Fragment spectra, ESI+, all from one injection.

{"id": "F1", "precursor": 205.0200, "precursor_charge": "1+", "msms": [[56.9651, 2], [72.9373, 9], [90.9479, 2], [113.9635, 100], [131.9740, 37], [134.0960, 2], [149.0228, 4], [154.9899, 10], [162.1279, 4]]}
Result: Reads as inorganic or metal-containing ion. Confidence 0.80. It comes off at 6.7 min.

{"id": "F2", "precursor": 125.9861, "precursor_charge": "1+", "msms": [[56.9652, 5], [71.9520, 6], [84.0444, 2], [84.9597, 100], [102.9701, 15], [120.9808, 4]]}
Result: Reads as calcium adduct ion (CaC3H4NO2+). Confidence 0.65. It comes off at 6.7 min.

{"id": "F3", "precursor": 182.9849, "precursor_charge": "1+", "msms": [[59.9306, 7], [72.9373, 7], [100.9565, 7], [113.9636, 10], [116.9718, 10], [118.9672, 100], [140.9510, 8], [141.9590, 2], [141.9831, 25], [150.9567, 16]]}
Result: Reads as inorganic or metal-containing ion. Confidence 0.80. It comes off at 6.8 min.

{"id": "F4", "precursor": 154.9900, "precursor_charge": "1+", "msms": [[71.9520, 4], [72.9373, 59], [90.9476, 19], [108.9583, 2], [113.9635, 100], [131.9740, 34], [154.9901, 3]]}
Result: Reads as inorganic or metal-containing ion. Confidence 0.80. It comes off at 6.8 min.

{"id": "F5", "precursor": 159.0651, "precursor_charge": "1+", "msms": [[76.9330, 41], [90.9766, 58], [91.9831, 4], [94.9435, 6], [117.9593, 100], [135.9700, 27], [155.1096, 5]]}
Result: Reads as inorganic or metal-containing ion. Confidence 0.80. It comes off at 6.9 min.

{"id": "F6", "precursor": 177.1384, "precursor_charge": "1+", "msms": [[58.0657, 3, "C3H8N+ (loss of C8H9N)"], [95.0856, 3, "C7H11+ (loss of C4H6N2)"], [107.0862, 3, "C8H11+ (loss of C3H6N2)"], [119.0489, 15], [134.0959, 35, "C9H12N+ (loss of C2H5N)"], [177.1375, 100, "C11H17N2+ precursor"]]}
Result: Likely formula C11H16N2 ([M+H]+, ion C11H17N2+). Confidence 0.88. It comes off at 6.9 min.
Chance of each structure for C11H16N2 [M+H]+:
  1-(3-Methylphenyl)piperazine, Cc1cccc(N2CCNCC2)c1 0.20
  1-(4-methylphenyl)piperazine, Cc1ccc(N2CCNCC2)cc1 0.05
  Ortho-Methylphenylpiperazine, Cc1ccccc1N1CCNCC1 0.03
  1-methyl-3-phenylpiperazine, CN1CCNC(c2ccccc2)C1 0.03
  something else 0.69

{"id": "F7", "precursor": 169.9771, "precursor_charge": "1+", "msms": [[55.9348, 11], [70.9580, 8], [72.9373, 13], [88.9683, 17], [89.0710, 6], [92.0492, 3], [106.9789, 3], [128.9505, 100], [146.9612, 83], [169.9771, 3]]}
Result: Reads as inorganic or metal-containing ion. Confidence 0.80. It comes off at 6.9 min.

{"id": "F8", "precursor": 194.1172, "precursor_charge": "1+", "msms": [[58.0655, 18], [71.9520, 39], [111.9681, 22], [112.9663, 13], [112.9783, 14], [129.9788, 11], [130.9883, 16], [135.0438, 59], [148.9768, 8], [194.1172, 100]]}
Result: Likely formula C11H16NO2 ([M]+, ion C11H16NO2+). It comes off at 6.9 min.

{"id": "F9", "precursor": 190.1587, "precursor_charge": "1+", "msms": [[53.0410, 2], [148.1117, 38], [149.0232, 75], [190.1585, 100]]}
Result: Ion formula probably C13H20N+. It comes off at 6.9 min.

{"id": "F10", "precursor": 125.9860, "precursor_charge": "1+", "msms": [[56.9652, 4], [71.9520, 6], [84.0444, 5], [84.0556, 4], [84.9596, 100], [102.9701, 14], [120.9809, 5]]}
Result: Reads as calcium adduct ion (CaC3H4NO2+). Confidence 0.65. It comes off at 7.0 min.

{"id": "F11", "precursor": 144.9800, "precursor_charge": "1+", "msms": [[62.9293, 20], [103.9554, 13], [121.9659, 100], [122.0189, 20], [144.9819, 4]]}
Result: Reads as inorganic or metal-containing ion. Confidence 0.80. It comes off at 7.0 min.

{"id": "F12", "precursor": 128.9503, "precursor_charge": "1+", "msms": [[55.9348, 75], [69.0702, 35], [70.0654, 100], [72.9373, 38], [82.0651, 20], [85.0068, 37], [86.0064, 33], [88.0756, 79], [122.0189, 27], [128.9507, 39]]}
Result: Reads as iron adduct ion (FeC2H3NO2+). A better scan would help confirm this. Confidence 0.95. It comes off at 7.0 min.

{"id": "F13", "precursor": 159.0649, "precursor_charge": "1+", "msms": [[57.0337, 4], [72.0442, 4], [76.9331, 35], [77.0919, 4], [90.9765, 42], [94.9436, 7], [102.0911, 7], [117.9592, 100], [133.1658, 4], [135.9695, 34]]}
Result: Reads as inorganic or metal-containing ion. Confidence 0.80. It comes off at 7.0 min.

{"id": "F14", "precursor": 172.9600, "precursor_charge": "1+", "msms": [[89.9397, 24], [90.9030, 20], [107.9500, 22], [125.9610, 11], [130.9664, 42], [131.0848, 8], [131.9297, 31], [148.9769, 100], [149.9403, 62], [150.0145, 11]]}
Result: Reads as inorganic or metal-containing ion. Confidence 0.80. It comes off at 7.1 min.

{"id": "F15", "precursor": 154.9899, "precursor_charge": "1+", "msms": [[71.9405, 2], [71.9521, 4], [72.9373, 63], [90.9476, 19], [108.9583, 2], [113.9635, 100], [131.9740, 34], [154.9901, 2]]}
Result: Reads as inorganic or metal-containing ion. Confidence 0.80. It comes off at 7.1 min.

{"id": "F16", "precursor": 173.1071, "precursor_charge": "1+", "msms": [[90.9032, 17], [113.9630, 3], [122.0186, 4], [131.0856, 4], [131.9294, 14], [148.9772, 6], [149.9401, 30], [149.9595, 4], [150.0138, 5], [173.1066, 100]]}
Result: Reads as inorganic or metal-containing ion. A better scan would help confirm this. Confidence 0.78. It comes off at 7.1 min.

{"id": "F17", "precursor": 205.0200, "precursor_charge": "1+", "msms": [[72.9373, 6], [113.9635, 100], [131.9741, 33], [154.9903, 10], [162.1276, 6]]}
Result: Reads as inorganic or metal-containing ion. Confidence 0.80. It comes off at 7.1 min.

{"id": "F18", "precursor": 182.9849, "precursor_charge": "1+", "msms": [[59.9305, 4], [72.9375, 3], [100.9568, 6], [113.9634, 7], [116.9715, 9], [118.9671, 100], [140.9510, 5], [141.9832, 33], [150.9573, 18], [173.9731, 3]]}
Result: Reads as inorganic or metal-containing ion. Confidence 0.80. It comes off at 7.1 min.

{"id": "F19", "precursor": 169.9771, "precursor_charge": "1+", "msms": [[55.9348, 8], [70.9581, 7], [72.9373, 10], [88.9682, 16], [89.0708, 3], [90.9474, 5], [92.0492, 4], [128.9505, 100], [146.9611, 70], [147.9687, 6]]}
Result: Reads as inorganic or metal-containing ion. Confidence 0.80. It comes off at 7.2 min.

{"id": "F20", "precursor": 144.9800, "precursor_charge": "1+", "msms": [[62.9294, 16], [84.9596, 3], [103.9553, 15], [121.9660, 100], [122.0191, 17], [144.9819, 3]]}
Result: Reads as inorganic or metal-containing ion. Confidence 0.80. It comes off at 7.2 min.

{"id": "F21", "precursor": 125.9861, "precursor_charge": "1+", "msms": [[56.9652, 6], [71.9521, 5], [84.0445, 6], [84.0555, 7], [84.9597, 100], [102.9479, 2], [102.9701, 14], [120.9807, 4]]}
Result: Reads as calcium adduct ion (CaC3H4NO2+). Confidence 0.65. It comes off at 7.2 min.

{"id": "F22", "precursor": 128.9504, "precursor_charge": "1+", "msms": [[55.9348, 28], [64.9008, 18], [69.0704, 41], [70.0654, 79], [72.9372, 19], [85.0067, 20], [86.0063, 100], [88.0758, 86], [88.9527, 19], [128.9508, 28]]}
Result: Reads as iron adduct ion (FeC2H3NO2+). A better scan would help confirm this. Confidence 0.95. It comes off at 7.2 min.

{"id": "F23", "precursor": 177.1385, "precursor_charge": "1+", "msms": [[52.8966, 2], [58.0655, 5, "C3H8N+ (loss of C8H9N)"], [91.0540, 3, "C7H7+ (loss of C4H10N2)"], [101.9600, 2], [119.0489, 19], [121.1009, 5, "C9H13+ (loss of C2H4N2)"], [134.0963, 41, "C9H12N+ (loss of C2H5N)"], [135.9246, 4], [177.1378, 100, "C11H17N2+ precursor"]]}
Result: Likely formula C11H16N2 ([M+H]+, ion C11H17N2+). Confidence 0.87. It comes off at 7.2 min.
Chance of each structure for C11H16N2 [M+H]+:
  1-(3-Methylphenyl)piperazine, Cc1cccc(N2CCNCC2)c1 0.20
  1-(4-methylphenyl)piperazine, Cc1ccc(N2CCNCC2)cc1 0.05
  Ortho-Methylphenylpiperazine, Cc1ccccc1N1CCNCC1 0.03
  1-methyl-3-phenylpiperazine, CN1CCNC(c2ccccc2)C1 0.03
  something else 0.69

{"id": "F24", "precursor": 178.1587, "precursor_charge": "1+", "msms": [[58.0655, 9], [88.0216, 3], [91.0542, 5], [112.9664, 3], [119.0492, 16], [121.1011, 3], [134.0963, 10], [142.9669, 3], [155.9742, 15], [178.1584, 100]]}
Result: Ion formula probably C12H20N+. It comes off at 7.2 min.

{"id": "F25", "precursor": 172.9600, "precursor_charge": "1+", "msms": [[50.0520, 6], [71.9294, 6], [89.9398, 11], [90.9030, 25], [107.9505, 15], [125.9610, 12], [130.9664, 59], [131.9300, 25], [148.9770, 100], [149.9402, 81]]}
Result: Reads as inorganic or metal-containing ion. Confidence 0.80. It comes off at 7.2 min.

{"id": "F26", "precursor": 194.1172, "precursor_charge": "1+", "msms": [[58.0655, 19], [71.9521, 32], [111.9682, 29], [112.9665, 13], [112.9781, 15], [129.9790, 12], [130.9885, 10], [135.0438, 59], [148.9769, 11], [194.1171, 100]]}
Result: Likely formula C11H16NO2 ([M]+, ion C11H16NO2+). It comes off at 7.3 min.

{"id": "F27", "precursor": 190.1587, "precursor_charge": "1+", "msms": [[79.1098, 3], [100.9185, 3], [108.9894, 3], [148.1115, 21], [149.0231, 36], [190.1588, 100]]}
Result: Ion formula C13H20N+; adduct and structure open. A better scan would help confirm this. It comes off at 7.3 min.

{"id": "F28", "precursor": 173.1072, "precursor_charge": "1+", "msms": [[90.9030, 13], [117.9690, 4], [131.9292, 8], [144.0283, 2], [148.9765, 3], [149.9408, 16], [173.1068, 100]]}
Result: Reads as inorganic or metal-containing ion. Confidence 0.80. It comes off at 7.3 min.

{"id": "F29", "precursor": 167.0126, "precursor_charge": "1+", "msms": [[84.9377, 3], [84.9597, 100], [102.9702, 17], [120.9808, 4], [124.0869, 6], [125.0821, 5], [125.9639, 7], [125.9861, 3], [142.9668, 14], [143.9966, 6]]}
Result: Reads as inorganic or metal-containing ion. Confidence 0.80. It comes off at 7.3 min.

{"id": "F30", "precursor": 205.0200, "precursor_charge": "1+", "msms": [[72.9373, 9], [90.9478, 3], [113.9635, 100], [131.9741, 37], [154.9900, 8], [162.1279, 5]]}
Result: Reads as inorganic or metal-containing ion. Confidence 0.80. It comes off at 7.3 min.

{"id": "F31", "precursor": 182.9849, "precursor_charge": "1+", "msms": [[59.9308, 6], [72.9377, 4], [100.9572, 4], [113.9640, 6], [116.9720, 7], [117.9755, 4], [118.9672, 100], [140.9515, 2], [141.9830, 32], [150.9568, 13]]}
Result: Reads as inorganic or metal-containing ion. Confidence 0.80. It comes off at 7.3 min.

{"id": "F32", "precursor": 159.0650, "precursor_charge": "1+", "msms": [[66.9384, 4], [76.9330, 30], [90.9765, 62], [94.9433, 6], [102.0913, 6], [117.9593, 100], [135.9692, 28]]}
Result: Reads as inorganic or metal-containing ion. Confidence 0.80. It comes off at 7.4 min.

{"id": "F33", "precursor": 190.1587, "precursor_charge": "1+", "msms": [[93.0696, 3, "C7H9+ (loss of C6H11N)"], [95.0855, 5, "C7H11+ (loss of C6H9N)"], [107.0851, 6, "C8H11+ (loss of C5H9N)"], [109.1013, 5, "C8H13+ (loss of C5H7N)"], [121.1010, 6, "C9H13+ (loss of C4H7N)"], [135.1168, 5, "C10H15+ (loss of C3H5N)"], [148.1115, 20, "C10H14N+ (loss of C3H6)"], [149.0231, 26], [174.1147, 3], [190.1585, 100, "C13H20N+ precursor"]]}
Result: Ion formula C13H20N+; adduct and structure open. Confidence 0.97. It comes off at 7.5 min.

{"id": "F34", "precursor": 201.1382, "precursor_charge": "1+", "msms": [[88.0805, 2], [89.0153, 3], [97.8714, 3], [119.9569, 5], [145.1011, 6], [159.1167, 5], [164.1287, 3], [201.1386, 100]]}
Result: Ion formula C13H17N2+; adduct and structure open. A better scan would help confirm this. It comes off at 7.5 min.

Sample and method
Source: Rattus
MS platform: Q Exactive
Study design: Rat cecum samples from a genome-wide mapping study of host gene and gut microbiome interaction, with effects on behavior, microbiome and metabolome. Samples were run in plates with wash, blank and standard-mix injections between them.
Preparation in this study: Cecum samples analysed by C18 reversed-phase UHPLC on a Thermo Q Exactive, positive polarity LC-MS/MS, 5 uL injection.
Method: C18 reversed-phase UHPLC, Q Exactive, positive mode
Material: cecum
Project: SEED - Rat Cecum
